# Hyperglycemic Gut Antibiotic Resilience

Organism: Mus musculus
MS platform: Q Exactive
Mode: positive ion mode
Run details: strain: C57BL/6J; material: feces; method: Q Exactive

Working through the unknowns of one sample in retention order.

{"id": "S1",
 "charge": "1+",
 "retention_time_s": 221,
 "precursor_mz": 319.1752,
 "msms": [[69.069, 3], [70.065, 4], [84.080, 28, "C5H10N+"], [85.028, 8, "C4H5O2+"], [86.096, 9, "C5H12N+"], [147.078, 6], [148.086, 39, "C8H10N3+"], [148.111, 7, "C10H14N+"], [149.059, 9, "C9H9O2+"], [160.086, 11, "C9H10N3+"], [199.109, 4], [214.133, 99, "C13H16N3+"], [216.148, 9, "C13H18N3+"], [231.159, 19, "C13H19N4+ (loss of C3H4O3)"], [232.143, 18, "C13H18N3O+ (loss of C3H5NO2)"], [277.163, 8, "C14H21N4O2+ (loss of C2H2O)"], [301.166, 9], [319.173, 100, "precursor"]]}
Assignment: Ion formula probably C16H23N4O3+. Another ion of the same compound would help confirm this. (p = 0.87)

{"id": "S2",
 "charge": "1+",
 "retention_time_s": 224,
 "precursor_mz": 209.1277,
 "msms": [[68.049, 10, "C4H6N+"], [69.070, 20, "C5H9+"], [79.054, 9, "C6H7+"], [111.091, 9, "C6H11N2+ (loss of C5H6O2)"], [113.070, 25, "C5H9N2O+ (loss of C6H8O)"], [114.054, 19, "C5H8NO2+ (loss of C6H9N)"], [120.080, 19, "C8H10N+ (loss of C3H7NO2)"], [124.111, 34, "C8H14N+ (loss of C3H3NO2)"], [125.070, 9, "C6H9N2O+ (loss of C5H8O)"], [126.127, 12, "C8H16N+ (loss of C3HNO2)"], [131.085, 10, "C10H11+ (loss of CH6N2O2)"], [149.095, 10, "C10H13O+ (loss of CH4N2O)"], [153.138, 100, "C9H17N2+ (loss of C2O2)"], [163.057, 12], [163.122, 9, "C10H15N2+ (loss of CH2O2)"], [181.132, 77, "C10H17N2O+ (loss of CO)"], [191.105, 10], [209.128, 10, "precursor"]]}
Assignment: Ion formula probably C11H17N2O2+. This spectrum alone may not be enough to confirm it. (p = 0.72)

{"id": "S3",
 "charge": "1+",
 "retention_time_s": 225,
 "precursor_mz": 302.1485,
 "msms": [[70.065, 38, "C4H8N+"], [72.080, 11, "C4H10N+"], [84.080, 33, "C5H10N+"], [85.083, 8], [86.096, 12, "C5H12N+"], [106.065, 8, "C7H8N+"], [114.054, 20, "C5H8NO2+"], [116.070, 20, "C5H10NO2+"], [130.064, 18, "C9H8N+"], [132.080, 49, "C9H10N+"], [144.080, 16, "C10H10N+"], [159.091, 100, "C10H11N2+"], [161.059, 22, "C10H9O2+"], [170.059, 25, "C11H8NO+"], [179.069, 7, "C10H11O3+"], [221.080, 13], [285.122, 57, "C16H17N2O3+ (loss of NH3)"], [302.148, 16, "precursor"]]}
Assignment: [M+H]+ of C16H19N3O3; probably trp-pro, NC(Cc1c[nH]c2ccccc12)C(=O)N1CCCC1C(=O)O or a near isomer. Class: Carboxylic acids and derivatives. (p = 0.78).
Ranked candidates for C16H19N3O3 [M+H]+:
- 78% trp-pro, NC(Cc1c[nH]c2ccccc12)C(=O)N1CCCC1C(=O)O
- 22% other

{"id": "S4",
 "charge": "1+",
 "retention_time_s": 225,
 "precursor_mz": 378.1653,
 "msms": [[70.028, 19, "C3H4NO+"], [70.065, 100, "C4H8N+"], [74.023, 7, "C2H4NO2+"], [84.080, 16, "C5H10N+"], [86.096, 34, "C5H12N+"], [91.054, 11, "C7H7+"], [105.069, 8, "C8H9+"], [116.070, 33, "C5H10NO2+"], [120.080, 31, "C8H10N+"], [133.100, 50, "C10H13+"], [150.057, 8], [185.091, 27, "C8H13N2O3+"], [193.121, 27, "C12H17O2+"], [201.122, 23, "C9H17N2O3+"], [213.086, 11, "C9H13N2O4+"], [229.116, 7], [235.107, 10, "C12H15N2O3+"], [263.137, 8, "C14H19N2O3+"]]}
Assignment: Tentatively Asp-Phe-Pro, NC(CC(=O)O)C(=O)NC(Cc1ccccc1)C(=O)N1CCCC1C(=O)O or a related isomer (C18H23N3O6, [M+H]+). (p = 0.68).
Ranked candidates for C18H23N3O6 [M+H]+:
- 68% Asp-Phe-Pro, NC(CC(=O)O)C(=O)NC(Cc1ccccc1)C(=O)N1CCCC1C(=O)O
- 32% other

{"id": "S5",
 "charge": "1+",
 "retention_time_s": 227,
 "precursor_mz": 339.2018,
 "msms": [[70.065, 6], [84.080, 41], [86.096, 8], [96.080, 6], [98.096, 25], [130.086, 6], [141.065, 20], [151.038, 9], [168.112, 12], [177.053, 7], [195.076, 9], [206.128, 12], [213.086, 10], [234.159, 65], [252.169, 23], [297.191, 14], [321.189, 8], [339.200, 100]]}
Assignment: Mass differences fit C2H2O to 297.191. Formula candidates: C16H27N4O4+ (100% of fragment height). The first would be C16H26N4O4 as [M+H]+. Under C16H27N4O4+: peaks explained: 321.189 C16H25N4O3+, 297.191 C14H25N4O3+, 252.169 C13H22N3O2+, 234.159 C13H20N3O+, 213.086 C9H13N2O4+, 206.128 C11H16N3O+, 195.076 C9H11N2O3+, 177.053 C10H9O3+, 168.112 C8H14N3O+, 151.038 C8H7O3+, 141.065 C6H9N2O2+, 130.086 C6H12NO2+, 98.096 C6H12N+, 96.080 C6H10N+, 86.096 C5H12N+, 84.080 C5H10N+, 70.065 C4H8N+. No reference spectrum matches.

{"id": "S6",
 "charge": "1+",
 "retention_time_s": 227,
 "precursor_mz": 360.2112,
 "msms": [[70.028, 40, "C3H4NO+"], [70.065, 98, "C4H8N+"], [72.080, 25, "C4H10N+"], [86.096, 86, "C5H12N+"], [88.039, 17, "C3H6NO2+"], [102.054, 34, "C4H8NO2+"], [116.070, 23, "C5H10NO2+"], [120.080, 24, "C8H10N+"], [156.101, 18, "C8H14NO2+"], [170.117, 28, "C9H16NO2+"], [189.101, 13, "C11H13N2O+"], [201.122, 30, "C9H17N2O3+"], [215.138, 100, "C10H19N2O3+"], [217.097, 15], [217.132, 20, "C13H17N2O+"], [243.132, 28, "C11H19N2O4+"], [245.091, 20], [245.127, 18, "C14H17N2O2+"]]}
Assignment: Ion C16H30N3O6+, likely [M+H]+ of C16H29N3O6; structure open. (p = 0.76)

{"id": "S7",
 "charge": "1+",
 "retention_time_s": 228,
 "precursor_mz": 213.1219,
 "msms": [[70.065, 100, "C4H8N+"], [116.070, 16, "C5H10NO2+ (loss of C5H7NO)"], [195.090, 6], [213.122, 23, "precursor"]]}
Assignment: Tentatively Pro-Pro, O=C(O)C1CCCN1C(=O)C1CCCN1 or a related isomer (C10H16N2O3, [M+H]+). Class: Carboxylic acids and derivatives. (p = 0.56).
Ranked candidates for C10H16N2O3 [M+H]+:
- 56% Pro-Pro, O=C(O)C1CCCN1C(=O)C1CCCN1
- 44% other

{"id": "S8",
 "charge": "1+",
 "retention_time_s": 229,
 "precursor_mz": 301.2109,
 "msms": [[67.054, 5, "C5H7+"], [70.065, 5, "C4H8N+"], [82.065, 5, "C5H8N+"], [84.080, 100, "C5H10N+"], [110.096, 6, "C7H12N+"], [126.091, 10, "C7H12NO+"], [128.070, 5, "C6H10NO2+"], [130.086, 18, "C6H12NO2+"], [142.085, 4, "C7H12NO2+"], [168.101, 5, "C9H14NO2+"], [195.148, 12, "C11H19N2O+"], [196.169, 43, "C12H22NO+"], [213.159, 10, "C11H21N2O2+ (loss of C4H8O2)"], [241.189, 7, "C13H25N2O2+ (loss of C2H4O2)"], [255.169, 13, "C13H23N2O3+ (loss of C2H6O)"], [259.200, 5, "C13H27N2O3+ (loss of C2H2O)"], [283.164, 4], [301.210, 64, "precursor"]]}
Assignment: Ion C15H29N2O4+, likely [M+H]+ of C15H28N2O4; structure open. Class: Carboxylic acids and derivatives. (p = 0.89).
Ranked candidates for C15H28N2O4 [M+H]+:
- 18% CCCCCCC(=O)NCCCCC(NC(C)=O)C(=O)O (in silico)
- 4% CCCCCCC(=O)NC(CCCCNC(C)=O)C(=O)O (in silico)
- 78% other

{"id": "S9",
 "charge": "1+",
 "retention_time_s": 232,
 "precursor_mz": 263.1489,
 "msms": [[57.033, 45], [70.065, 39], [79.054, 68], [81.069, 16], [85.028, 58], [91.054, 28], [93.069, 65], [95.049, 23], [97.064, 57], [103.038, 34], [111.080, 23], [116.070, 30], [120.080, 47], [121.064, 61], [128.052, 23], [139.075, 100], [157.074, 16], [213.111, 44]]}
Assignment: Fragments with one fitting formula: 120.080 C8H10N+, 116.070 C5H10NO2+, 111.080 C7H11O+, 103.038 C4H7O3+, 97.064 C6H9O+, 85.028 C4H5O2+, 81.069 C6H9+, 70.065 C4H8N+, 57.033 C3H5O+. Possible markers: 120.080 (phenylalanine immonium), 70.065 (proline immonium). Formula candidates: C13H19N4O2+ (83% of fragment height). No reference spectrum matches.

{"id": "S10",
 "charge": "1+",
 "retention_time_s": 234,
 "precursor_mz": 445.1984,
 "msms": [[60.081, 12, "C3H10N+"], [70.065, 21, "C4H8N+"], [72.080, 21, "C4H10N+"], [84.044, 6, "C4H6NO+"], [84.080, 25, "C5H10N+"], [85.028, 100, "C4H5O2+"], [86.096, 31, "C5H12N+"], [91.054, 8, "C7H7+"], [93.069, 19, "C7H9+"], [107.049, 8, "C7H7O+"], [116.070, 6, "C5H10NO2+"], [121.064, 11, "C8H9O+"], [122.026, 12, "C3H8NO2S+"], [130.086, 9, "C6H12NO2+"], [144.101, 8, "C7H14NO2+"], [217.116, 6, "C9H17N2O4+"], [223.095, 16, "C12H15O4+"], [445.197, 70, "precursor"]]}
Assignment: Ion C20H33N2O7S+, likely [M+H]+ of C20H32N2O7S; structure open. (p = 0.77).
Ranked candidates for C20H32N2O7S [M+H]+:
- 13% CC=CC=CC(CC(=O)OC(CC(=O)[O-])C[N+](C)(C)C)SCC(NC(C)=O)C(=O)O (in silico)
- 87% other

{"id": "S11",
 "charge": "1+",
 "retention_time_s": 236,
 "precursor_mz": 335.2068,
 "msms": [[60.055, 4], [70.065, 13, "C4H8N+"], [72.055, 23], [73.063, 4], [84.080, 12, "C5H10N+"], [91.054, 7, "C7H7+"], [112.086, 5, "C5H10N3+"], [117.069, 10, "C9H9+"], [131.085, 5, "C10H11+"], [143.085, 12, "C11H11+"], [160.111, 13, "C11H14N+"], [185.106, 4, "C12H13N2+"], [187.122, 6, "C12H15N2+"], [189.090, 4, "C12H13O2+"], [202.133, 6, "C12H16N3+"], [220.143, 5, "C12H18N3O+"], [255.063, 5], [335.205, 100, "precursor"]]}
Assignment: Ion C17H27N4O3+, likely [M+H]+ of C17H26N4O3; structure open. (p = 0.75)

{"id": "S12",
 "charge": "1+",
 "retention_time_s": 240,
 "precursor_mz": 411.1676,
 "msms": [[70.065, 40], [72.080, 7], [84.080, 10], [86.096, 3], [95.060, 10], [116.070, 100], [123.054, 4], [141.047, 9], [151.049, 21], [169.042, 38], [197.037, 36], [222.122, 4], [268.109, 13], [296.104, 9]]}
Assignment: Fragments with one fitting formula: 116.070 C5H10NO2+, 95.060 C5H7N2+, 84.080 C5H10N+, 72.080 C4H10N+, 70.065 C4H8N+. Possible markers: 70.065 (proline immonium). Formula candidates: C18H27N4O5S+ (100% of fragment height). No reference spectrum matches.

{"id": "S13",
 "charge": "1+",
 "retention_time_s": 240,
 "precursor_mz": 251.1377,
 "msms": [[67.054, 14, "C5H7+"], [80.049, 20, "C5H6N+"], [84.080, 71, "C5H10N+"], [86.096, 14, "C5H12N+"], [91.054, 9, "C7H7+"], [94.064, 28, "C6H8N+"], [95.049, 11, "C6H7O+"], [105.069, 9, "C8H9+"], [120.080, 17, "C8H10N+"], [130.086, 15, "C6H12NO2+"], [134.096, 41, "C9H12N+"], [146.096, 29, "C10H12N+"], [148.111, 48, "C10H14N+"], [192.101, 51, "C11H14NO2+ (loss of C2H5NO)"], [209.091, 30, "C10H13N2O3+ (loss of C3H6)"], [233.116, 11], [237.085, 42], [251.137, 100, "precursor"]]}
Assignment: Ion formula probably C13H19N2O3+. (p = 0.78)

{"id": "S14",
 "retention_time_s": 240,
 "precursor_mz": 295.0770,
 "msms": [[58.995, 39, "C2H3S+"], [82.064, 2], [84.080, 8, "C5H10N+"], [86.005, 9, "C3H4NS+"], [86.989, 21, "C3H3OS+"], [91.054, 2], [100.021, 2], [108.011, 30, "C2H6NO2S+"], [113.029, 2], [126.021, 70, "C2H8NO3S+"], [130.031, 3], [142.068, 19, "C7H12NS+"], [193.993, 6, "C5H8NO3S2+"], [212.003, 42, "C5H10NO4S2+ (loss of C5H9N)"], [295.076, 100, "precursor"]]}
Assignment: Ion C10H19N2O4S2+, likely [M+H]+ of C10H18N2O4S2; structure open. Class: Carboxylic acids and derivatives. (p = 0.80).
Ranked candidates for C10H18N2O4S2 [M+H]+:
- 49% CCC(C)C1=NC(C(=O)NCCS(=O)(=O)O)CS1
- 51% other

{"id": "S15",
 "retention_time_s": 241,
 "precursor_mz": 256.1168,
 "msms": [[67.054, 15, "C5H7+"], [68.049, 14, "C4H6N+"], [80.049, 21, "C5H6N+"], [85.064, 30, "C5H9O+"], [93.069, 14, "C7H9+"], [94.065, 13, "C6H8N+"], [131.048, 31, "C9H7O+"], [134.096, 69, "C9H12N+"], [149.095, 13, "C10H13O+"], [152.106, 30, "C9H14NO+"], [164.106, 21, "C10H14NO+ (loss of C2H4O4)"], [192.101, 14, "C11H14NO2+ (loss of CH2O2 + H2O)"], [192.137, 13], [198.111, 60, "C10H16NO3+ (loss of C2H2O2)"], [210.112, 52, "C11H16NO3+ (loss of CH2O2)"], [238.107, 23, "C12H16NO4+ (loss of H2O)"], [238.142, 100], [256.116, 70, "precursor"]]}
Assignment: Ion formula probably C12H18NO5+. (p = 0.67)
